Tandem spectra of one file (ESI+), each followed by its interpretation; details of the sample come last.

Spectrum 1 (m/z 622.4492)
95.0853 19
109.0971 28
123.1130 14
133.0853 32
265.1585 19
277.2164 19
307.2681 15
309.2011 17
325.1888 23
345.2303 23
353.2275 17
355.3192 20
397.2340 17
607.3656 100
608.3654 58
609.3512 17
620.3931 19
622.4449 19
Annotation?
Tentative composition C32H65NO8P+. Some main peaks are unassigned, so the spectrum may be mixed. Retention 27.3 min.

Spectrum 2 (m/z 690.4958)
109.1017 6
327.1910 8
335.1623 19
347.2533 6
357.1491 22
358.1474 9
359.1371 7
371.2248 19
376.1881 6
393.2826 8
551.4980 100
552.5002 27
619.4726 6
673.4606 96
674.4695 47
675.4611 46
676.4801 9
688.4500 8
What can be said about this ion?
Losses from the precursor: NH3 to 673.4606. Small ions: 109.1017 C8H13+. Ranked ion formulas (unconfirmed): C40H68NO8+ (score 0.27, explains 91%). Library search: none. Retention 27.3 min.

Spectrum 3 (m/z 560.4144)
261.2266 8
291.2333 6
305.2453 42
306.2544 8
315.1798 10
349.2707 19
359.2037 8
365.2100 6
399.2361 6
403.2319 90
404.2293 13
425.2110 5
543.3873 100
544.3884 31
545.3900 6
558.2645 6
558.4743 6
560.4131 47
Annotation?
Ion C30H58NO8+, likely [M+NH4]+ of C30H54O8; structure open. Retention 27.4 min.
Annotated peaks: 560.4131 = C30H58NO8+ (precursor) | 543.3873 = C30H55O8+ (NH3 lost) | 404.2293 = C19H34NO8+ | 403.2319 = C20H35O8+ | 359.2037 = C18H31O7+ | 315.1798 = C16H27O6+ | 305.2453 = C20H33O2+

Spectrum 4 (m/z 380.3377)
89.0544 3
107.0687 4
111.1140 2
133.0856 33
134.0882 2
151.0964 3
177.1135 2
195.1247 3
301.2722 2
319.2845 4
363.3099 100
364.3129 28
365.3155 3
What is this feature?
Likely 3,6,9,12-Tetraoxatetracosan-1-ol, CCCCCCCCCCCCOCCOCCOCCOCCO or a close isomer (C20H42O5, [M+NH4]+). Retention 27.4 min.
Annotated peaks: 363.3099 = C20H43O5+ (NH3 lost) | 319.2845 = C18H39O4+ (C2H7NO lost) | 107.0687 = C4H11O3+
Ranked candidates for C20H42O5 [M+NH4]+: 3,6,9,12-Tetraoxatetracosan-1-ol, CCCCCCCCCCCCOCCOCCOCCOCCO, p=0.85 | other, p=0.15

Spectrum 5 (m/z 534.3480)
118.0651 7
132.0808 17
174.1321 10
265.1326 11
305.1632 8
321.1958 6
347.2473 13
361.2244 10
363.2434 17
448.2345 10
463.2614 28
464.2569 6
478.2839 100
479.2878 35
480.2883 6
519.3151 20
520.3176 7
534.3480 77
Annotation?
Small ions: 132.0808 C9H10N+, 118.0651 C8H8N+. Ranked ion formulas (unconfirmed): C27H52NO7S+ (score 0.12, explains 85%). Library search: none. Retention 27.6 min.

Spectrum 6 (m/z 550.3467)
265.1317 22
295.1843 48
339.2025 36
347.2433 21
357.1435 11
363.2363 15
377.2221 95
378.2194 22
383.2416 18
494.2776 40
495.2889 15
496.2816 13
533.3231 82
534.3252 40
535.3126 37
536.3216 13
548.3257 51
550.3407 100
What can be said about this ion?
Losses from the precursor: C4H8 to 494.2776. No confident formula. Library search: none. Retention 27.7 min.

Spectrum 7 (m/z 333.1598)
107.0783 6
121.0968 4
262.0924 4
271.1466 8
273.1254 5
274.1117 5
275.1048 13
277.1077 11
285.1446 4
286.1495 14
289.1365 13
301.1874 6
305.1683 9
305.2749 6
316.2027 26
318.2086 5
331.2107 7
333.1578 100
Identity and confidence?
No confident formula. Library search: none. Retention 27.7 min.

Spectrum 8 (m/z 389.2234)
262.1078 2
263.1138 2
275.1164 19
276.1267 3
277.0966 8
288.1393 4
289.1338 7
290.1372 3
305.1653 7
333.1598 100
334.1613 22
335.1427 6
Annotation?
Ranked ion formulas (unconfirmed): C25H29N2O2+ (score 0.54, explains 77%). Top candidate: [M+H]+ of C25H28N2O2. Under C25H29N2O2+: fragment formulas: 333.1598 C21H21N2O2+, 305.1653 C20H21N2O+, 289.1338 C19H17N2O+, 277.0966 C17H13N2O2+, 275.1164 C18H15N2O+. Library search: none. Retention 27.8 min.

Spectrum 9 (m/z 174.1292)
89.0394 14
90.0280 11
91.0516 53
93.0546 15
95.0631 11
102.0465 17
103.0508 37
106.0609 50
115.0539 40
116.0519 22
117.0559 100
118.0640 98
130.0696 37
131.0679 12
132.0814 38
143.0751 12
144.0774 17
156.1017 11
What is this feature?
Ion C12H16N+, likely [M+H]+ of C12H15N; structure open. Some main peaks are unassigned, so the spectrum may be mixed. Retention 27.9 min.

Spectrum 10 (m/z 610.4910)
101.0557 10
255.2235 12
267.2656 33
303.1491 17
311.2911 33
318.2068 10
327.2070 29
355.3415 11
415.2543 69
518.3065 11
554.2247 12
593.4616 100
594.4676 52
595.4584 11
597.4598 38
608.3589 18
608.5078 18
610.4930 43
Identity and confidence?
Losses from the precursor: NH3 to 593.4616. No confident formula. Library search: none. Retention 28.0 min.

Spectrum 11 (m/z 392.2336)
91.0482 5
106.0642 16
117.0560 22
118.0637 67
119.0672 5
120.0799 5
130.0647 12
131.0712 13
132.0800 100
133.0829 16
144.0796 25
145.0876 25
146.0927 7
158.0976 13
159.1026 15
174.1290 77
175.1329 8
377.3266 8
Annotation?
Tentative composition C24H30N3O2+. Retention 28.1 min.
Annotated peaks: 144.0796 = C10H10N+ | 132.0800 = C9H10N+ | 130.0647 = C9H8N+ | 120.0799 = C8H10N+ | 118.0637 = C8H8N+ | 106.0642 = C7H8N+ | 91.0482 = C2H7N2O2+

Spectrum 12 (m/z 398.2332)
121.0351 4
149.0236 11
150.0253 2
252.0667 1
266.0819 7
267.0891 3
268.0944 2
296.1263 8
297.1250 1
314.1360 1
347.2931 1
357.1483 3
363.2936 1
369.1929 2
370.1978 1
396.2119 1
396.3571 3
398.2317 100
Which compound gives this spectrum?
Tentatively Diethylamino hydroxybenzoyl hexyl benzoate, CCCCCCOC(=O)c1ccccc1C(=O)c1ccc(N(CC)CC)cc1O (C24H31NO4, [M+H]+). Retention 28.2 min.
Annotated peaks: 398.2317 = C24H32NO4+ (precursor) | 370.1978 = C22H28NO4+ (C2H4 lost) | 314.1360 = C18H20NO4+ (C6H12 lost) | 296.1263 = C18H18NO3+ | 268.0944 = C16H14NO3+ | 149.0236 = C8H5O3+
Ranked candidates for C24H31NO4 [M+H]+: Diethylamino hydroxybenzoyl hexyl benzoate, CCCCCCOC(=O)c1ccccc1C(=O)c1ccc(N(CC)CC)cc1O, p=0.51 | other, p=0.49

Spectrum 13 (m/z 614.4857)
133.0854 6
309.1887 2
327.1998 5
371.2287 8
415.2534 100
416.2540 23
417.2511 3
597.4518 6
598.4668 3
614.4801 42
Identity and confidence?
Ion C31H68NO10+, likely [M+NH4]+ of C31H64O10; structure open. Retention 28.2 min.
Annotated peaks: 614.4801 = C31H68NO10+ (precursor) | 597.4518 = C31H65O10+ (NH3 lost) | 415.2534 = C18H39O10+ | 371.2287 = C16H35O9+ | 327.1998 = C14H31O8+ | 133.0854 = C6H13O3+
Ranked candidates for C31H64O10 [M+NH4]+: CCCCCCCCCCCCCOCCOCCOCCOCCOCCOCCOCCOCCOCCO, p=0.05 | CCCCCCCC(CCCCC)OCCOCCOCCOCCOCCOCCOCCOCCOCCO, p=0.05 | CCCCCCCCCCCC(C)OCCOCCOCCOCCOCCOCCOCCOCCOCCO (in silico), p=0.03 | other, p=0.87

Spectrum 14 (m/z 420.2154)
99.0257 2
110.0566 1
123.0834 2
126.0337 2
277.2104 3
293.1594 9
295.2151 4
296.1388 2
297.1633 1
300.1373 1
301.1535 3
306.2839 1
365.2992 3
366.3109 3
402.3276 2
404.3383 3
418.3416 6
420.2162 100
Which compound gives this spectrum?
Ion formula C24H31NNaO4+; adduct and structure open. This ion alone may not settle the call. Retention 28.2 min.

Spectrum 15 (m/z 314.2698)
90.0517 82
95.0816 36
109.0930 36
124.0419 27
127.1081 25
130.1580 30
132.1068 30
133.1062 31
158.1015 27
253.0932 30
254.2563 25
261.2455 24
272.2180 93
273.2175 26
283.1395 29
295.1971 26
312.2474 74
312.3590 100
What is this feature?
Losses from the precursor: C3H6 to 272.2180. Small ions: 130.1580 C8H20N+. No confident formula. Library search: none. Retention 28.3 min.

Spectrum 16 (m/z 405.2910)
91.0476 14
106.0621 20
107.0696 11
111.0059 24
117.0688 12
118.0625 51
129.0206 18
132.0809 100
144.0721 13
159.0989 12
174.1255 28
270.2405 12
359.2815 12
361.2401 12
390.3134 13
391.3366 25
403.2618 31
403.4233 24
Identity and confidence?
Losses from the precursor: CH2O2 to 359.2815. Small ions: 132.0809 C9H10N+, 107.0696 C4H11O3+. No confident formula. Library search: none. Retention 28.3 min.

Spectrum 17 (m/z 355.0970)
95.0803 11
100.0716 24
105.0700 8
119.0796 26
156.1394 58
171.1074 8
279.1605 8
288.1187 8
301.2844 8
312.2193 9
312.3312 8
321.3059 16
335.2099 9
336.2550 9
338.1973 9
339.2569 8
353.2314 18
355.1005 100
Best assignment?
Small ions: 119.0796 C4H11N2O2+, 105.0700 C8H9+. No confident formula. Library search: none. Retention 28.4 min.

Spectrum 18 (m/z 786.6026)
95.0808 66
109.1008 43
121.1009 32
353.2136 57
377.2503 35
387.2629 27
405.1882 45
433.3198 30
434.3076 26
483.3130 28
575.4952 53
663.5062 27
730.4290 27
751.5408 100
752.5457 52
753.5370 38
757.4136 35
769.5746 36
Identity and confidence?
Small ions: 121.1009 C9H13+, 109.1008 C8H13+. No confident formula. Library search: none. Retention 28.4 min.

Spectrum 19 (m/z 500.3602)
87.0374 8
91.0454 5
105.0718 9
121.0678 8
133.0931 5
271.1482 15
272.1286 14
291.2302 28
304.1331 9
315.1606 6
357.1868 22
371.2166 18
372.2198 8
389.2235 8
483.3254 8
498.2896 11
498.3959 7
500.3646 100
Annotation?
Losses from the precursor: NH3 to 483.3254. No confident formula. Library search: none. Retention 28.5 min.

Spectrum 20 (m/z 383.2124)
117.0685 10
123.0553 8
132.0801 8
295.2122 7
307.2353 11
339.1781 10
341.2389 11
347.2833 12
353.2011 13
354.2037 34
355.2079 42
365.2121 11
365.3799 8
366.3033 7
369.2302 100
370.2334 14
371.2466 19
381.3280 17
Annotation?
Small ions: 132.0801 C9H10N+. No confident formula. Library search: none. Retention 28.7 min.

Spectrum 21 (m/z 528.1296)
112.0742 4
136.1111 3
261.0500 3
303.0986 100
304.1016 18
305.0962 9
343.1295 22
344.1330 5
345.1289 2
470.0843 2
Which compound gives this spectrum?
Ranked ion formulas (unconfirmed): C22H27NO12P+ (score 0.63, explains 95%); C23H27ClNO11+ (score 0.17, explains 95%). Top candidate: [M+H]+ of C22H26NO12P. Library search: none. Retention 28.7 min.

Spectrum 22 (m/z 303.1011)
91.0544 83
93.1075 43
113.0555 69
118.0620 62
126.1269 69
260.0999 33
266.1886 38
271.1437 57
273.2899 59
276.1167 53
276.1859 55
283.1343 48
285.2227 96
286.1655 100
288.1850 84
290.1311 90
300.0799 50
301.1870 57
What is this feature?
Small ions: 126.1269 C8H16N+, 91.0544 C7H7+. Commonly read as 91.0544 (benzyl or tropylium), though other structures fit. No confident formula. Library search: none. Retention 28.7 min.

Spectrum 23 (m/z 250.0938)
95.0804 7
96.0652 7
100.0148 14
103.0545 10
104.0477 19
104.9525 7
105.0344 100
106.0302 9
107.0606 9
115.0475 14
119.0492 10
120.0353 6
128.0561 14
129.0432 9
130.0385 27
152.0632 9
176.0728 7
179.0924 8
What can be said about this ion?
Small ions: 103.0545 C8H7+. No confident formula. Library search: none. Retention 28.9 min.

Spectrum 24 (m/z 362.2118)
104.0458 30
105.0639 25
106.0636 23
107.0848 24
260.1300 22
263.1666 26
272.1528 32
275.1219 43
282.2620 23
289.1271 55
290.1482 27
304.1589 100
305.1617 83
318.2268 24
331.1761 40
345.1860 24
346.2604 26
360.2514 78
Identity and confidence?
Tentative composition C24H28NO2+. This ion alone may not settle the call. Retention 28.9 min.

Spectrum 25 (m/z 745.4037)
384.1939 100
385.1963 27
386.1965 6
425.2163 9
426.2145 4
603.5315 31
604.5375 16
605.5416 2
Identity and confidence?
Ion C48H54N2NaO4+, likely [2M+Na]+ of C24H30N2O2; structure open. This ion alone may not settle the call. Retention 28.9 min.

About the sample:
Mass spectrometer: micrOTOF-Q II
Study design: Marine bacteria isolated from Brazilian waters were grown in A1 liquid medium and extracted with ethyl acetate. The design compares different isolates against a medium-only control.
Preparation in this study: Cultivation in A1 liquid medium, ethyl acetate extraction, LC-MS on micrOTOF-Q II.
Method: micrOTOF-Q II
Material: bacterial culture extract
Medium: A1 liquid medium
Extract: ethyl acetate
Run type: medium control
Project: Marine Bacteria from Sao / Brazil
